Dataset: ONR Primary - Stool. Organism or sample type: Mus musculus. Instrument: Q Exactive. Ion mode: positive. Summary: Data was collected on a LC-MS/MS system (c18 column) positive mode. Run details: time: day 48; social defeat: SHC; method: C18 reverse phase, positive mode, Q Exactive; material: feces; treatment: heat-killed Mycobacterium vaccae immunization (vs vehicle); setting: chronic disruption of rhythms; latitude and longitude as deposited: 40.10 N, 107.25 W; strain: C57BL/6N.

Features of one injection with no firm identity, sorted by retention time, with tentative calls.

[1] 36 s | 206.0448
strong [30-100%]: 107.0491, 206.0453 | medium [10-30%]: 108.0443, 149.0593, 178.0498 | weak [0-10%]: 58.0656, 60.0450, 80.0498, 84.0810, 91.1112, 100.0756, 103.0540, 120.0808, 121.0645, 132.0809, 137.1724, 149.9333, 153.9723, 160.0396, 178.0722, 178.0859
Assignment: Tentative composition C10H8NO4+. (p = 0.88).
Ranked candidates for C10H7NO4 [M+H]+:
  xanthurenic acid, O=C(O)c1cc(O)c2cccc(O)c2n1 42%
  something else 58%
Fragment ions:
  206.0453 C10H8NO4+ precursor
  178.0498 C9H8NO3+ loss of CO
  108.0443 C6H6NO+ loss of C4H2O3
  107.0491 C7H7O+ loss of C3HNO3

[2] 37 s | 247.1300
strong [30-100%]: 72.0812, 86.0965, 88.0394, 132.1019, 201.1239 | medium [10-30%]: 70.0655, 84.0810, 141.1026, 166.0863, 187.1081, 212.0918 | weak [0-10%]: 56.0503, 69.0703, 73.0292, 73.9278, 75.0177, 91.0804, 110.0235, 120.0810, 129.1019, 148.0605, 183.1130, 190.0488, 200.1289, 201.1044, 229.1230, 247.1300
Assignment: Likely formula C10H18N2O5 ([M+H]+, ion C10H19N2O5+). Likely class: Carboxylic acids and derivatives. (p = 0.97).
Ranked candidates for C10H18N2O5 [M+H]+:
  Asp-Ile, CCC(C)C(NC(=O)C(N)CC(=O)O)C(=O)O 30%
  aspartylleucine, CC(C)CC(NC(=O)C(N)CC(=O)O)C(=O)O 18%
  something else 52%
Fragment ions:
  247.1300 C10H19N2O5+ precursor
  212.0918 C10H14NO4+ loss of H2O + NH3
  201.1239 C9H17N2O3+ loss of CH2O2
  187.1081 C8H15N2O3+ loss of C2H4O2
  183.1130 C9H15N2O2+ loss of CH2O2 + H2O
  166.0863 C9H12NO2+ loss of CH7NO3
  148.0605 C5H10NO4+ loss of C5H9NO
  141.1026 C7H13N2O+ loss of C3H6O4
  132.1019 C6H14NO2+ loss of C4H5NO3
  129.1019 C6H13N2O+ loss of C4H6O4
  120.0810 C8H10N+ loss of C2H9NO5
  110.0235 C5H4NO2+ loss of C5H15NO3
  88.0394 C3H6NO2+ loss of C7H13NO3
  86.0965 C5H12N+ loss of C5H7NO5
  84.0810 C5H10N+ loss of C5H9NO5
  72.0812 C4H10N+ loss of C6H9NO5
  70.0655 C4H8N+ loss of C6H11NO5
  69.0703 C5H9+ loss of C5H10N2O5

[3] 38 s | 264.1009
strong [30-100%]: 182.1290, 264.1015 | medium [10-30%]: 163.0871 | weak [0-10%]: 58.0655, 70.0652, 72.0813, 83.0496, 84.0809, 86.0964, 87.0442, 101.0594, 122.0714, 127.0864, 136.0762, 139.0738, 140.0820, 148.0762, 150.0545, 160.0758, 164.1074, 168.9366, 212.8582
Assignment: Candidate ion formulas, none certain: C9H18N3O4S+ (score 0.48, explains 80%).

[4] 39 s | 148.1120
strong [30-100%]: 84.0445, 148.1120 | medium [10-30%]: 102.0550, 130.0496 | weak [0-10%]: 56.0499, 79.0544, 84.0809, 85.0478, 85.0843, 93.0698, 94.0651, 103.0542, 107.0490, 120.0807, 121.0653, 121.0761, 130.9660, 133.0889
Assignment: The ion is C10H14N+. Possibly formed in the source.

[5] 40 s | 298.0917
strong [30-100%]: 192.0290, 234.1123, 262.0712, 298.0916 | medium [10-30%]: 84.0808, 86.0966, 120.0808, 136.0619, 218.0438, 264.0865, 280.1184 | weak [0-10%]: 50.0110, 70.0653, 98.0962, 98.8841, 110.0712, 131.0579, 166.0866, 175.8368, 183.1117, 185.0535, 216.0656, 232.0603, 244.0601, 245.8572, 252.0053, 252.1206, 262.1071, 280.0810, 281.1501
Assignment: Likely formula C13H15NO7 ([M+H]+, ion C13H16NO7+). A better scan would help confirm this. (p = 0.80).
Fragment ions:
  298.0916 C13H16NO7+ precursor
  280.0810 C13H14NO6+ loss of H2O
  262.0712 C13H12NO5+ loss of 2 H2O
  244.0601 C13H10NO4+ loss of 3 H2O
  232.0603 C12H10NO4+ loss of CH6O3
  216.0656 C12H10NO3+ loss of CH6O4
  192.0290 C9H6NO4+ loss of C4H10O3
  166.0866 C9H12NO2+ loss of C4H4O5
  120.0808 C8H10N+ loss of C5H6O7
  98.0962 C6H12N+ loss of C7H4O7
  86.0966 C5H12N+
  84.0808 C5H10N+
  70.0653 C4H8N+

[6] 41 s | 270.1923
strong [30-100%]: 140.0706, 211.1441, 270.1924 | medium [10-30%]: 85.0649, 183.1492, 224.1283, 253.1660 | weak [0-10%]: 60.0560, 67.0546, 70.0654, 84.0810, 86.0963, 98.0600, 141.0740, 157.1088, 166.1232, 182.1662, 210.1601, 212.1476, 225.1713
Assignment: [M+H]+ of C12H23N5O2; a weak lead is cyclo(L-Leu-Arg), CC(C)CC1NC(=O)C(CCCNC(=N)N)NC1=O or something close to it. Likely class: Carboxylic acids and derivatives. (p = 0.52).
Ranked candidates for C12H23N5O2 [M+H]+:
  cyclo(L-Leu-Arg), CC(C)CC1NC(=O)C(CCCNC(=N)N)NC1=O 41%
  CCC(C)C1NC(=O)C(CCCNC(=N)N)NC1=O (in silico) 5%
  something else 54%
Fragment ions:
  270.1924 C12H24N5O2+ precursor
  253.1660 C12H21N4O2+ loss of NH3
  211.1441 C11H19N2O2+ loss of CH5N3
  210.1601 C11H20N3O+ loss of CH4N2O
  183.1492 C10H19N2O+ loss of C2H5N3O
  182.1662 C10H20N3+ loss of C2H4N2O2
  140.0706 C7H10NO2+ loss of C5H14N4
  98.0600 C5H8NO+ loss of C7H16N4O
  86.0963 C5H12N+ loss of C7H12N4O2
  85.0649 C5H9O+ loss of C7H15N5O
  70.0654 C4H8N+

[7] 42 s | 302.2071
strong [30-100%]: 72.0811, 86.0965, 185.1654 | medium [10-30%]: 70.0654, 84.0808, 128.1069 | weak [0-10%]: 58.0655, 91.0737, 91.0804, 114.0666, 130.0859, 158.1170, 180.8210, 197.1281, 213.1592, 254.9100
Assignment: [M+H]+ of C14H27N3O4; a weak lead is Ile-Val-Ala, CCC(C)C(N)C(=O)NC(C(=O)NC(C)C(=O)O)C(C)C or something close to it. (p = 0.50).
Ranked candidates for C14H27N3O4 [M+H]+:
  Ile-Val-Ala, CCC(C)C(N)C(=O)NC(C(=O)NC(C)C(=O)O)C(C)C 24%
  Val-Ile-Ala, CCC(C)C(NC(=O)C(N)C(C)C)C(=O)NC(C)C(=O)O 4%
  Leu-Val-Ala, CC(C)CC(N)C(=O)NC(C(=O)NC(C)C(=O)O)C(C)C 3%
  something else 69%
Fragment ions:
  213.1592 C11H21N2O2+ loss of C3H7NO2
  197.1281 C10H17N2O2+ loss of C4H11NO2
  185.1654 C10H21N2O+ loss of C4H7NO3
  158.1170 C8H16NO2+ loss of C6H12N2O2
  130.0859 C6H12NO2+ loss of C8H16N2O2
  128.1069 C7H14NO+ loss of C7H14N2O3
  114.0666 C4H8N3O+ loss of C10H20O3
  86.0965 C5H12N+
  84.0808 C5H10N+
  72.0811 C4H10N+
  70.0654 C4H8N+
  58.0655 C3H8N+

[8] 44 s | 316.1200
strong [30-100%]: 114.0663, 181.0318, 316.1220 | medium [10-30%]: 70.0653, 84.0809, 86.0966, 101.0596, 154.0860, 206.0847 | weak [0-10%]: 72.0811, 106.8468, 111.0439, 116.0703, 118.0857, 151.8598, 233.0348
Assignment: Fragments with one fitting formula: 154.0860 C8H12NO2+, 118.0857 C5H12NO2+, 116.0703 C5H10NO2+, 114.0663 C4H8N3O+, 111.0439 C6H7O2+, 101.0596 C5H9O2+, 86.0966 C5H12N+, 84.0809 C5H10N+, 72.0811 C4H10N+, 70.0653 C4H8N+. Possible markers: 86.0966 (leucine or isoleucine immonium), 84.0809 (lysine or pipecolate immonium), 70.0653 (proline immonium).

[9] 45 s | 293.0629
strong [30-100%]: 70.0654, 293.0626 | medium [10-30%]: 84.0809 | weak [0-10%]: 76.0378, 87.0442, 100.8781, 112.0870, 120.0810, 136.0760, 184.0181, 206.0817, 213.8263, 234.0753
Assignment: Fragments with one fitting formula: 112.0870 C5H10N3+, 87.0442 C4H7O2+, 84.0809 C5H10N+, 70.0654 C4H8N+. Possible markers: 84.0809 (lysine or pipecolate immonium), 70.0654 (proline immonium).

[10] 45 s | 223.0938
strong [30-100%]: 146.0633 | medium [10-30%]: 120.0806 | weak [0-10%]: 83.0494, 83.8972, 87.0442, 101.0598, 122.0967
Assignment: Fragments with one fitting formula: 120.0806 C8H10N+, 101.0598 C5H9O2+, 87.0442 C4H7O2+. Possible markers: 120.0806 (phenylalanine immonium).

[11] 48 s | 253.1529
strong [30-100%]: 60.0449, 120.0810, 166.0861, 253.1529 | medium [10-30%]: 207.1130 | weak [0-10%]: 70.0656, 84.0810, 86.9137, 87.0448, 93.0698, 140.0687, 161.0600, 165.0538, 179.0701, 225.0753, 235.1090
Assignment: Likely formula C11H22N2O3 ([M+Na]+, ion C11H22N2NaO3+). Likely class: Carboxylic acids and derivatives. (p = 0.80).
Fragment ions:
  253.1529 C11H22N2NaO3+ precursor
  166.0861 C9H12NO2+ loss of C2H10NNaO
  140.0687 C5H11NNaO2+ loss of C6H11NO
  120.0810 C8H10N+ loss of C3H12NNaO3
  93.0698 C7H9+ loss of C4H13N2NaO3
  87.0448 C4H7O2+ loss of C7H15N2NaO
  84.0810 C5H10N+ loss of C6H12NNaO3
  70.0656 C4H8N+ loss of C7H14NNaO3
  60.0449 C2H6NO+ loss of C9H16NNaO2

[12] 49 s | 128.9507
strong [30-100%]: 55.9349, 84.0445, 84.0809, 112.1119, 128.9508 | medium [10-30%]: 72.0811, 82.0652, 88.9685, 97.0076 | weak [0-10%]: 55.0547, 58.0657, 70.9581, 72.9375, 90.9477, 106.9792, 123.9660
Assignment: No confident match or formula.

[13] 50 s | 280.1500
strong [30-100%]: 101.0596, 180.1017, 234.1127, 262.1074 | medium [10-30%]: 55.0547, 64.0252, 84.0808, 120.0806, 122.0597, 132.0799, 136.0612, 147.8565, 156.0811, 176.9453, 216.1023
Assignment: Fragments with one fitting formula: 101.0596 C5H9O2+, 84.0808 C5H10N+, 55.0547 C4H7+. Possible markers: 84.0808 (lysine or pipecolate immonium).

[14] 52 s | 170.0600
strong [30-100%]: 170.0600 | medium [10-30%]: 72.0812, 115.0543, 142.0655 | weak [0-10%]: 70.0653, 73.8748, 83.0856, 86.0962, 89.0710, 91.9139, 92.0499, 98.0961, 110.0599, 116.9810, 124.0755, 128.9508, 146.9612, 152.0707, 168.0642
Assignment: The ion is C11H8NO+.

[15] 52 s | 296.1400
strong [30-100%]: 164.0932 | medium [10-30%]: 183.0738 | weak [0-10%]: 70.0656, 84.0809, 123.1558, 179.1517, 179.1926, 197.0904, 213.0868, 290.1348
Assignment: Fragments with one fitting formula: 164.0932 C7H10N5+, 84.0809 C5H10N+.

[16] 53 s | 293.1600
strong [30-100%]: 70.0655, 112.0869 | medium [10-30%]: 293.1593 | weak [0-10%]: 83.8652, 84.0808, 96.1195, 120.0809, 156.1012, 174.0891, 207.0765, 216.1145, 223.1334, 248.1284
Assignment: Tentative composition C14H21N4O3+. (p = 0.58).
Fragment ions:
  293.1593 C14H21N4O3+ precursor
  112.0869 C5H10N3+ loss of C9H11NO3
  84.0808 C5H10N+
  70.0655 C4H8N+
